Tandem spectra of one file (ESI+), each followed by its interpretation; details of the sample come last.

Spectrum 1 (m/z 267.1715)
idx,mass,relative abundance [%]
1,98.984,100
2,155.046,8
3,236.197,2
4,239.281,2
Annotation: [M+H]+ of C12H27O4P; best candidate, uncertain: Tributyl phosphate, CCCCOP(=O)(OCCCC)OCCCC.
Possible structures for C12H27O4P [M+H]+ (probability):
- 0.56 Tributyl phosphate, CCCCOP(=O)(OCCCC)OCCCC
- 0.06 Triisobutyl phosphate, CC(C)COP(=O)(OCC(C)C)OCC(C)C
- 0.38 other

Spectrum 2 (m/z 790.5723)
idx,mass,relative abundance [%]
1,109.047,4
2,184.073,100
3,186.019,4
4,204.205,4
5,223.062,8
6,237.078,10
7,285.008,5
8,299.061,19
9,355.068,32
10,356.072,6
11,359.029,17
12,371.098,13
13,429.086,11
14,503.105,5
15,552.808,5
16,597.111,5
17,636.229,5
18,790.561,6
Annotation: Reads as siloxane background ion.

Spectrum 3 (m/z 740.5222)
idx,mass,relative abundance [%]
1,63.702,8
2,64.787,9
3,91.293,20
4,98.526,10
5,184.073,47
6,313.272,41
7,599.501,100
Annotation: Neutral losses: C2H8NO4P to 599.501. The ion is C41H75NO8P+. Class: Glycerophospholipids.

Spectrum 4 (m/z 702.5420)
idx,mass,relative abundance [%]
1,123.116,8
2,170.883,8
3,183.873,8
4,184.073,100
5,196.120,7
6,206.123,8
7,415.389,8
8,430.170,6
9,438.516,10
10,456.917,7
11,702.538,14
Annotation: Best ion formula, uncertain: C39H77NO7P+.

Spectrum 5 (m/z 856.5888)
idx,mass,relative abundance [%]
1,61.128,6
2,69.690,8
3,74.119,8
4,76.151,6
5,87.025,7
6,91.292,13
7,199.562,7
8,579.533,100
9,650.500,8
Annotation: C43H87NO13P+; most likely C43H83O13P as [M+NH4]+. No structure assigned.

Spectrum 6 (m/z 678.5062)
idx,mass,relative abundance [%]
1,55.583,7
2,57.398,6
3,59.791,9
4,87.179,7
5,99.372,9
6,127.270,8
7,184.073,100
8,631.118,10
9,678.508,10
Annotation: C36H73NO8P+; most likely C36H72NO8P as [M+H]+. No structure assigned. Class: Glycerophospholipids. A better scan would help confirm this.

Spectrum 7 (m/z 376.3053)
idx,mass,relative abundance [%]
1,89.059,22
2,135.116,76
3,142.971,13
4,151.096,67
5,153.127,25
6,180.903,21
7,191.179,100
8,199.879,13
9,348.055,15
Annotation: Best ion formula, uncertain: C20H42NO5+.

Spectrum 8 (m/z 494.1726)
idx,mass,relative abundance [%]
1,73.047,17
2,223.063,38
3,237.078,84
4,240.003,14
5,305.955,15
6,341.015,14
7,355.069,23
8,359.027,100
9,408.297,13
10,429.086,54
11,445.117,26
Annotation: Reads as siloxane background ion.

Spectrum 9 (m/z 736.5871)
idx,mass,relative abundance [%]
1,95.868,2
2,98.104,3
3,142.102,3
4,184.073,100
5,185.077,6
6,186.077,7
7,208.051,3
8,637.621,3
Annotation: Tentatively the lipid PC O-32:0;O (C40H82NO8P, [M+H]+).

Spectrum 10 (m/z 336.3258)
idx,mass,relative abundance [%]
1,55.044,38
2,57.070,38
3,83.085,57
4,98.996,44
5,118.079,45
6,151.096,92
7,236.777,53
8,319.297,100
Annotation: Neutral losses: NH3 to 319.297. Best ion formula, uncertain: C22H42NO+.

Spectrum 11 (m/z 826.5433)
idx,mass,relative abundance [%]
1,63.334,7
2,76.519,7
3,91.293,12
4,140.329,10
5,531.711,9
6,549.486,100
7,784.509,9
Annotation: C41H81NO13P+; most likely C41H77O13P as [M+NH4]+. No structure assigned. Class: Glycerophospholipids.

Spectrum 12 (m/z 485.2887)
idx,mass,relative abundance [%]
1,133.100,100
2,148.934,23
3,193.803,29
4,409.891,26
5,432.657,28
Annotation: [M+H]+ of C29H40O6, probably CCCc1ccc(C2OC(C(O)CO)C3OC(c4ccc(CCC)cc4)OC(CCC)C3O2)cc1.

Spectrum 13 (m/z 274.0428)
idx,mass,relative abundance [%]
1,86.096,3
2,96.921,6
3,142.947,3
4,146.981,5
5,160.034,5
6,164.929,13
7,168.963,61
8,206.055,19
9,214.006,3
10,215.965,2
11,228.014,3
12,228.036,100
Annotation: Neutral losses: CH2O2 to 228.036. Formula: undetermined. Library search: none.

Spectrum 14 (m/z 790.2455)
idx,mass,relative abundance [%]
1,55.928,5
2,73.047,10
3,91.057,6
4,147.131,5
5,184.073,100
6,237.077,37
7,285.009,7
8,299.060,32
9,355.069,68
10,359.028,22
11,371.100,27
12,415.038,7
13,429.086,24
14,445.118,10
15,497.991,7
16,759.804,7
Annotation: Reads as siloxane background ion.

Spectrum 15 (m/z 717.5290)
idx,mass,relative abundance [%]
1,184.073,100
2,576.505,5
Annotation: Best ion formula, uncertain: C39H75NO8P+. Class: Glycerophospholipids. The selected precursor is its M+1 isotope peak.

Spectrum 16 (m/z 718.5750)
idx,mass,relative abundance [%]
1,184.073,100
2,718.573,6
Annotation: [M+H]+ of PC O-32:1, C40H80NO7P.

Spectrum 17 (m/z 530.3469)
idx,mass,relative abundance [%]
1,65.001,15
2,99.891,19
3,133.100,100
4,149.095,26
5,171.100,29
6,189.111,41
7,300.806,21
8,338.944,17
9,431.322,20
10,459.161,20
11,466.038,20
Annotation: C31H48NO6+; most likely C31H44O6 as [M+NH4]+. No structure assigned.

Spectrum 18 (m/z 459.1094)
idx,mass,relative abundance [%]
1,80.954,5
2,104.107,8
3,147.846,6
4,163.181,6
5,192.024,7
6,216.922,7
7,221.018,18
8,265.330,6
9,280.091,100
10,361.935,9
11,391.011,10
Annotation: Tentative formulas, best first: C15H27N2O10S2+, score 0.12. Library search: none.

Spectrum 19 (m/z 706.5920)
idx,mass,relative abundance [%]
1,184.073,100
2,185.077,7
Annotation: The ion is C39H82N2O6P+. Class: Sphingolipids. The selected precursor is its M+1 isotope peak.

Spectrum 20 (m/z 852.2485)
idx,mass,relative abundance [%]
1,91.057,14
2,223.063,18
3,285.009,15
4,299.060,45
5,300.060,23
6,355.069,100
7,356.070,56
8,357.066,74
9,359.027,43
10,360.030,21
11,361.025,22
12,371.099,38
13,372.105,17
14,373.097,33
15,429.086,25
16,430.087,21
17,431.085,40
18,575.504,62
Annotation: Reads as siloxane background ion.

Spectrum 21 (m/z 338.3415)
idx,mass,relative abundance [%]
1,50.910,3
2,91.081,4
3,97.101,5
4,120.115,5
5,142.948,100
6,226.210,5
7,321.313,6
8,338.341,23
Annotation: Best ion formula, uncertain: C22H44NO+. Much of the strong signal is not assigned to this ion.

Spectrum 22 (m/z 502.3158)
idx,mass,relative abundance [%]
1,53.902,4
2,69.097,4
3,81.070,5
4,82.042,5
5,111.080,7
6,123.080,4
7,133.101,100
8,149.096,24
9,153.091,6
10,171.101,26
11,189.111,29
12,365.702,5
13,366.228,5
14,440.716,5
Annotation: [M+NH4]+ of C29H40O6, probably CCCc1ccc(C2OC(C(O)CO)C3OC(c4ccc(CCC)cc4)OC(CCC)C3O2)cc1. Class: Benzene and substituted derivatives.
Possible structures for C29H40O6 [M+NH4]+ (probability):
- 0.80 CCCc1ccc(C2OC(C(O)CO)C3OC(c4ccc(CCC)cc4)OC(CCC)C3O2)cc1
- 0.20 other

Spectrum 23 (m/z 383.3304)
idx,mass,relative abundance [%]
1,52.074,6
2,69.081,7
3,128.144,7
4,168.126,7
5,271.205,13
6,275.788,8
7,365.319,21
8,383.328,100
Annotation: Neutral losses: H2O to 365.319. Best ion formula, uncertain: C27H43O+.

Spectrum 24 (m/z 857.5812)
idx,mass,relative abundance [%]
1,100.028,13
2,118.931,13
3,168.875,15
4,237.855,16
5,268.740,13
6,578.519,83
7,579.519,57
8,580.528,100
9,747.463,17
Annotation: Best ion formula, uncertain: C47H83N2NaO8P+. This ion alone may not settle the call.

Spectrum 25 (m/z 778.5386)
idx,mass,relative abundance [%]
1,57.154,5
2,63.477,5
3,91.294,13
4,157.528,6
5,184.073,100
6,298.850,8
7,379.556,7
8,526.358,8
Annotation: C44H77NO8P+; most likely C44H76NO8P as [M+H]+. No structure assigned.

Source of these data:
Organism or sample type: Homo sapiens
MS platform: Thermo Q Exactive Orbitrap
Study design: Lipidomics of CWR22res prostate cancer cells comparing empty-vector control with THEM6 overexpression. Part of a study of how THEM6 shapes lipid remodelling, especially ether lipids, in castration-resistant prostate cancer. Each line was run in three biological replicates with three injection sets.
Preparation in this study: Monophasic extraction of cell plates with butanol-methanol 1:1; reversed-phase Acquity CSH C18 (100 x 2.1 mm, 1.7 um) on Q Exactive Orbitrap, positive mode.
Extract: butanol-methanol 1:1
Genotype: empty vector control
Strain: CWR22res
Material: prostate cancer cells
Study: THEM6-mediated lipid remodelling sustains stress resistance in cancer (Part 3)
